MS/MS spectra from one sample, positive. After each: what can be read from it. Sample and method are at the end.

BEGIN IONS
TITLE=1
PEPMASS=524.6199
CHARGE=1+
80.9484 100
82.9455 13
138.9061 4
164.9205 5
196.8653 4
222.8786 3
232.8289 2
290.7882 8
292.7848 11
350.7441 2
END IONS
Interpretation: Reads as inorganic or metal-containing ion. Elutes at 40 s.

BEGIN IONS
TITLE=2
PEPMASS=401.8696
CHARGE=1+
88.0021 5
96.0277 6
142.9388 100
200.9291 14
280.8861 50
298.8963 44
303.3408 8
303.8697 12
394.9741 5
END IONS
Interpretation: Reads as inorganic or metal-containing ion. Elutes at 46 s.

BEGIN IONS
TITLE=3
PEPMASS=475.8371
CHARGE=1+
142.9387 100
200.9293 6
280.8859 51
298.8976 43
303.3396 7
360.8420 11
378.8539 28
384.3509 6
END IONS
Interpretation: Reads as inorganic or metal-containing ion. Elutes at 46 s.

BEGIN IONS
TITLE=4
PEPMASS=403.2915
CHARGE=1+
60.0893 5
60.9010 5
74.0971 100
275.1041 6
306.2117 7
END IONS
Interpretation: Ranked ion formulas (unconfirmed): C19H39N4O5+ (50% of fragment height). By mass alone: 74.0971 C4H12N+. Elutes at 63 s.

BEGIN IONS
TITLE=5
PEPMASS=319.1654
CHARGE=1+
74.0973 47 C4H12N+
171.0806 12 C12H11O+
180.1018 59 C10H14NO2+
191.0816 18 C10H11N2O2+
220.9541 18
231.0650 12 C13H11O4+ loss of C4H12N2
258.1478 16
259.1080 83 C14H15N2O3+ loss of C3H8O
273.1187 13
319.1686 100 precursor
END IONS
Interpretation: Ion formula probably C17H23N2O4+. Another ion of the same compound would help confirm this. Elutes at 89 s.

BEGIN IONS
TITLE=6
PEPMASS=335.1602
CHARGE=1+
74.0968 11 C4H12N+
187.0749 11 C12H11O2+
201.0901 8
243.1103 17 C11H17NO5+•
275.1385 14
289.1165 13
303.1342 71 C16H19N2O4+ loss of CH4O
317.1113 19
317.1489 11
335.1603 100 precursor
END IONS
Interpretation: Ion formula probably C17H23N2O5+. The call may need more than this one scan. Elutes at 109 s.

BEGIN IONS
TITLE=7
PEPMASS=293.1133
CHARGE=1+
131.0862 27 C10H11+
157.1013 22 C12H13+
173.0965 21 C12H13O+
177.0919 22 C11H13O2+
220.1048 38
231.1490 22
247.1001 27
275.1007 49
275.1395 70
293.1122 100 precursor
END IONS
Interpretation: The ion is C14H17N2O5+. Another ion of the same compound would help confirm this. Elutes at 120 s.

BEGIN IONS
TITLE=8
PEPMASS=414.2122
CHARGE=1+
57.0707 11 C4H9+
74.0971 100 C4H12N+
79.0097 3
98.9520 3
120.9081 3
217.8476 13
351.1099 5
END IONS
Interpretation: Ion formula probably C20H32NO8+. Elutes at 161 s.

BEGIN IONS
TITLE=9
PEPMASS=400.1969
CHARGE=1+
57.0707 7 C4H9+
74.0970 100
125.0609 3
129.1027 2
194.2506 2
201.0913 4
319.1193 3
336.1070 3
347.1117 3
365.1249 4
END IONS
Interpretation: Ion formula probably C19H30NO8+. Elutes at 172 s.

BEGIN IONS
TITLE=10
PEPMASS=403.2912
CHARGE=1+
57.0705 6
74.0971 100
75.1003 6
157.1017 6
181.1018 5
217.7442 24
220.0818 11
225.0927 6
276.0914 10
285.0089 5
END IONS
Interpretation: By mass alone: 157.1017 C12H13+, 74.0971 C4H12N+, 57.0705 C4H9+. Elutes at 197 s.

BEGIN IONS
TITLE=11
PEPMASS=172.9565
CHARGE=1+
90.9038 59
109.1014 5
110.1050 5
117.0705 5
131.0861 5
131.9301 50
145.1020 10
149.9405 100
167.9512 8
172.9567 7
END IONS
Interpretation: Reads as inorganic or metal-containing ion. Elutes at 200 s.

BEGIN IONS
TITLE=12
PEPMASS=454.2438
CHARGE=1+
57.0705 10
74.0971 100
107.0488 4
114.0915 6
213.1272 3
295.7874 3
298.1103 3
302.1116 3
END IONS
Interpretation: By mass alone: 114.0915 C6H12NO+, 74.0971 C4H12N+, 57.0705 C4H9+. Elutes at 209 s.

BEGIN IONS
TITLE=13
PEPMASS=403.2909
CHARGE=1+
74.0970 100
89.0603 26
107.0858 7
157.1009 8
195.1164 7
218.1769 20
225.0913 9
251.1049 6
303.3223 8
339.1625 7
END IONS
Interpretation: By mass alone: 107.0858 C8H11+, 89.0603 C4H9O2+, 74.0970 C4H12N+. Often a marker: 89.0603 (polyethylene glycol unit); isomers are possible. Elutes at 265 s.

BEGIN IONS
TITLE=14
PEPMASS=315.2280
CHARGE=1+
74.0968 6 C4H12N+
100.0763 22 C5H10NO+
101.0599 7 C5H9O2+
114.0917 100 C6H12NO+
118.0868 7 C5H12NO2+
195.1171 6
199.1122 5
214.1431 15
231.1705 8 C11H23N2O3+ loss of C5H8O
303.3320 7
END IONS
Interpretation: Likely formula C16H30N2O4 ([M+H]+, ion C16H31N2O4+). Elutes at 267 s.

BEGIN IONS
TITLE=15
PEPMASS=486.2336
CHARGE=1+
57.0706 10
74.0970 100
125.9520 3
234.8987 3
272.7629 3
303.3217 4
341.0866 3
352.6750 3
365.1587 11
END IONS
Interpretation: By mass alone: 74.0970 C4H12N+, 57.0706 C4H9+. Elutes at 271 s.

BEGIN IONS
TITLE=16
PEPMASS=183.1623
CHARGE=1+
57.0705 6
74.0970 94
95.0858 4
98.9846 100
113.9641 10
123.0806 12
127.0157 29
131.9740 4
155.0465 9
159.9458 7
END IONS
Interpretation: By mass alone: 74.0970 C4H12N+. Elutes at 289 s.

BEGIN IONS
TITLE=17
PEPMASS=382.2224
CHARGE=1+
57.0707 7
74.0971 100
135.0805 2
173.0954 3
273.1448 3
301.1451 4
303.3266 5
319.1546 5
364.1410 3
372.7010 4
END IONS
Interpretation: Ranked ion formulas (unconfirmed): C20H32NO6+ (57% of fragment height). Assuming C20H32NO6+: main product ions: 319.1546 C18H23O5+, 57.0707 C4H9+. Elutes at 293 s.

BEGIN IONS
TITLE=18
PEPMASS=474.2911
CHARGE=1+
57.0706 12 C4H9+
74.0971 100
87.0445 15 C4H7O2+
89.0602 25 C4H9O2+
103.0392 28 C4H7O3+
133.0862 7 C6H13O3+
148.9474 5
177.1124 5 C8H17O4+
303.3214 6
459.7817 4
END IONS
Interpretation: Ion formula probably C20H44NO11+. Elutes at 293 s.

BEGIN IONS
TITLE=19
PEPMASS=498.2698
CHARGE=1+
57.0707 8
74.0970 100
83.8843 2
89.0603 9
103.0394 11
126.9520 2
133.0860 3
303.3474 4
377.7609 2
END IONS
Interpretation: Ranked ion formulas (unconfirmed): C25H40NO9+ (66% of fragment height). Assuming C25H40NO9+: fragment formulas: 103.0394 C4H7O3+, 89.0603 C4H9O2+, 57.0707 C4H9+. Elutes at 297 s.

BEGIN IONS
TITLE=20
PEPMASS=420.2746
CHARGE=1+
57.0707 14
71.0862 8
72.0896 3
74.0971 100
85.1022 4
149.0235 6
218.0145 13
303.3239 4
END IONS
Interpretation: Ranked ion formulas (unconfirmed): C24H38NO5+ (55% of fragment height). Assuming C24H38NO5+: assigned ions: 149.0235 C8H5O3+, 74.0971 C4H12N+, 71.0862 C5H11+, 57.0707 C4H9+. Elutes at 367 s.

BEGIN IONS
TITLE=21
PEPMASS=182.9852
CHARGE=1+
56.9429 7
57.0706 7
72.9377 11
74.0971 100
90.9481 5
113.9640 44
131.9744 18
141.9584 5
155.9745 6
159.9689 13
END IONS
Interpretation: Reads as inorganic or metal-containing ion. Elutes at 427 s.

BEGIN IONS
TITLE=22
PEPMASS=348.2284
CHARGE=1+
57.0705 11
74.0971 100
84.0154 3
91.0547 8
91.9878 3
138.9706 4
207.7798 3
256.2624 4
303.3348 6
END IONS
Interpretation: Ranked ion formulas (unconfirmed): C19H30N3O3+ (57% of fragment height). The first would be C19H29N3O3 as [M+H]+. Assuming C19H30N3O3+: fragments: 91.0547 C7H7+, 74.0971 C4H12N+, 57.0705 C4H9+. Elutes at 450 s.

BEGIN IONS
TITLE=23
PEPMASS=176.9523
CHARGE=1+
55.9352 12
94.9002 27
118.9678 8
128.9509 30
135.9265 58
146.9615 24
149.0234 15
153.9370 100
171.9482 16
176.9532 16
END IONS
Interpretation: Reads as inorganic or metal-containing ion. Elutes at 519 s.

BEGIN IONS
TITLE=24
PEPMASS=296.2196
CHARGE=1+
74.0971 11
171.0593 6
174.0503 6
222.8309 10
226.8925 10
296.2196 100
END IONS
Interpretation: Ion formula probably C15H31NNaO3+. Another ion of the same compound would help confirm this. Elutes at 522 s.

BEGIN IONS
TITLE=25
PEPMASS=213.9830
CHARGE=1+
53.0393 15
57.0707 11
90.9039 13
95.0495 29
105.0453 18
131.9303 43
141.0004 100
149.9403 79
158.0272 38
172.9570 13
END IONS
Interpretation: Unassigned. Elutes at 540 s.

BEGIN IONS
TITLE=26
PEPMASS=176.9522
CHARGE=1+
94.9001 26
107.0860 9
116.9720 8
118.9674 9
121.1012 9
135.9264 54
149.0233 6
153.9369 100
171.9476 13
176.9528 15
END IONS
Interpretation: Reads as inorganic or metal-containing ion. Elutes at 590 s.

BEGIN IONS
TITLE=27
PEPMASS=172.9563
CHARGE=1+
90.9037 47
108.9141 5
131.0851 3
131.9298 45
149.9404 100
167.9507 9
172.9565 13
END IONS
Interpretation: Reads as inorganic or metal-containing ion. Elutes at 593 s.

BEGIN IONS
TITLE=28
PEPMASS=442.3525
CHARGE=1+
57.0707 7 C4H9+
74.0970 100 C4H12N+
80.9487 12
162.9644 5
217.0502 12
217.0755 25
303.3155 7
303.3492 5
END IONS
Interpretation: Ion formula probably C25H48NO5+. A better scan would help confirm this. Elutes at 593 s.

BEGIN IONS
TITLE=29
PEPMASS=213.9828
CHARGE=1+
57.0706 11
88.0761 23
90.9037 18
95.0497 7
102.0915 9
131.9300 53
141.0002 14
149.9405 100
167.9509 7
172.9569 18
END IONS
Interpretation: Unknown. Elutes at 600 s.

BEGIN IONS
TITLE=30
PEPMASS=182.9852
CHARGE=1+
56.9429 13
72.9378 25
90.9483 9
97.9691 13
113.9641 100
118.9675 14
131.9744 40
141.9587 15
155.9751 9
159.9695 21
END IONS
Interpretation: Reads as inorganic or metal-containing ion. Elutes at 601 s.

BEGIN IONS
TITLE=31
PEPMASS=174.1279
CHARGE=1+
73.0290 9
102.0917 11
118.0657 8 C8H8N+ loss of C4H8
132.0809 21 C9H10N+ loss of C3H6
144.0807 3 C10H10N+ loss of C2H6
145.0886 4 C10H11N+•
146.0964 3 C10H12N+ loss of C2H4
158.0964 3 C11H12N+ loss of CH4
159.1045 5 C11H13N+•
174.1277 100 precursor
END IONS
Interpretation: [M+H]+ of C12H15N, probably 2,2,4-Trimethyl-1,2-dihydroquinoline, CC1=CC(C)(C)Nc2ccccc21. Class: Quinolines and derivatives. Elutes at 689 s.
Ranked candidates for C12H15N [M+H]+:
  2,2,4-Trimethyl-1,2-dihydroquinoline, CC1=CC(C)(C)Nc2ccccc21, p=76%
  none of these, p=24%

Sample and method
Source given for the study: environmental samples
Acquired on: Q Exactive HF
Study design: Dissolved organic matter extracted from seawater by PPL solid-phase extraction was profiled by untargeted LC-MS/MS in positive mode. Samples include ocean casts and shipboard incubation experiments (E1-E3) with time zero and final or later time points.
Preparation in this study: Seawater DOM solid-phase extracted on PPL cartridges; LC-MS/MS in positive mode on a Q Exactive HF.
Run details: extract: PPL solid-phase extraction; material: seawater dissolved organic matter; method: LC-MS/MS positive mode, Q Exactive HF; setting: incubation experiment E2
Dataset: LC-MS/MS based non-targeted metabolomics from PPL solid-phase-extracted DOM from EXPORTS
Keywords: DOM, LC-MS/MS
